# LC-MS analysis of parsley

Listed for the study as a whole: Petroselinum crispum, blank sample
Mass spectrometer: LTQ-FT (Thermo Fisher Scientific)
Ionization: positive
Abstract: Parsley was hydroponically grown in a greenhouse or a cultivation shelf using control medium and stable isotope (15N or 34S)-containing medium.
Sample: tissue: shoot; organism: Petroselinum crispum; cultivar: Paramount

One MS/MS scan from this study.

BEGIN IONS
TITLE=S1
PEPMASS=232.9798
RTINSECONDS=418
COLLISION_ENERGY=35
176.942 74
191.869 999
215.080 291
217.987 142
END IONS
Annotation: Reads as inorganic or metal-containing ion. Confidence 0.80.
